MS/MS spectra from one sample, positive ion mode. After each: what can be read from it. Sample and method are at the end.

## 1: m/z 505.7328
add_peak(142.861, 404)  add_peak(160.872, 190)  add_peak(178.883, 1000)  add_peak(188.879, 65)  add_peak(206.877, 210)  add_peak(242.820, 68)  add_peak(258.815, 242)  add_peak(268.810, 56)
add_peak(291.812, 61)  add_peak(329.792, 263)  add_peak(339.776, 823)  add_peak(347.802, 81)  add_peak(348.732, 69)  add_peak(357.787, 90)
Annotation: Reads as inorganic or metal-containing ion. It comes off at 10.0 min.

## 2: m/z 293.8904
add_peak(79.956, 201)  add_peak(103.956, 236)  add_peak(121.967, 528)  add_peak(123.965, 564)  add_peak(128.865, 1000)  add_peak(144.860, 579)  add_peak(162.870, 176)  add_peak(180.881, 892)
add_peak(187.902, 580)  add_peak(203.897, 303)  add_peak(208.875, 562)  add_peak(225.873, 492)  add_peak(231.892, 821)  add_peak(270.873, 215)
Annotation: Reads as inorganic or metal-containing ion. It comes off at 10.1 min.

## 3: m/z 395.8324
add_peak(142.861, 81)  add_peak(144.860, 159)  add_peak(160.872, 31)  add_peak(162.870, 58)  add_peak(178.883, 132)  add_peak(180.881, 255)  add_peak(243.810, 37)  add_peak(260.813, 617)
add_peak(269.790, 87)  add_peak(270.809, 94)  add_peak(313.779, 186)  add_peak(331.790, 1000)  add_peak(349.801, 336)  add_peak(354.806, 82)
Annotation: Reads as inorganic or metal-containing ion. It comes off at 9.9 min.

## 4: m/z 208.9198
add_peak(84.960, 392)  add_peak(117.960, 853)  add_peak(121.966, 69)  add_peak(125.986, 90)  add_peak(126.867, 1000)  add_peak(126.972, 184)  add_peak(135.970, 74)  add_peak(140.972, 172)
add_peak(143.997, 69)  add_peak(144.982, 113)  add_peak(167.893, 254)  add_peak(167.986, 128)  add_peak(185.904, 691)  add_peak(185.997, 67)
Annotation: Reads as inorganic or metal-containing ion. It comes off at 10.2 min.

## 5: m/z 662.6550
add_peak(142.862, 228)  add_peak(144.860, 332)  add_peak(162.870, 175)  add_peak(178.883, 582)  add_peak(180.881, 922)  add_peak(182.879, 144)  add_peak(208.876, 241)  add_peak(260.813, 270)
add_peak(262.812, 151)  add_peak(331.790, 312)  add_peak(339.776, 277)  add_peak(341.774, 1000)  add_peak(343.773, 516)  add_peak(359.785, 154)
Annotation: Reads as inorganic or metal-containing ion. It comes off at 10.1 min.

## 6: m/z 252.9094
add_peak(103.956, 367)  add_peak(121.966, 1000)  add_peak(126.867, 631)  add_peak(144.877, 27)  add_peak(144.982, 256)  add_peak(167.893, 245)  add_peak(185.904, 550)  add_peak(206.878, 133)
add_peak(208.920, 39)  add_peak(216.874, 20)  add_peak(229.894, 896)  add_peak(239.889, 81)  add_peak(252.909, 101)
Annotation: Reads as inorganic or metal-containing ion. It comes off at 10.1 min.

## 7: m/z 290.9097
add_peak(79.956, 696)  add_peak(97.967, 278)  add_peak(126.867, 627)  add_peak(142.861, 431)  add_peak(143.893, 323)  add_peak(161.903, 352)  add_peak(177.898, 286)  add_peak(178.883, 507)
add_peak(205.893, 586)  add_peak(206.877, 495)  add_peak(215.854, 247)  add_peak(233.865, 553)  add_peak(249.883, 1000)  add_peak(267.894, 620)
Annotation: Reads as inorganic or metal-containing ion. It comes off at 10.2 min.

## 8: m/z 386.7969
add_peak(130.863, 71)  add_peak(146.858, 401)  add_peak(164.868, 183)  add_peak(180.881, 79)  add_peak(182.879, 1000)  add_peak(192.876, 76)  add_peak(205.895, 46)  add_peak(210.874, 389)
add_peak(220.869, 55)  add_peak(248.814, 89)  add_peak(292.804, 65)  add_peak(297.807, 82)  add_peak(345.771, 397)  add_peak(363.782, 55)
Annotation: Reads as inorganic or metal-containing ion. It comes off at 10.0 min.

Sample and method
Acquired on: Q Exactive
Preparation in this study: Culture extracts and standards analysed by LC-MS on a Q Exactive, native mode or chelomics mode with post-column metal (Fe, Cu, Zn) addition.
Sample: material: domoic acid standard; run type: standard
Title: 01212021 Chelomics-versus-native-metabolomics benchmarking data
Tags: siderophore, benchmarking, metal-binding, domoic acid
Repository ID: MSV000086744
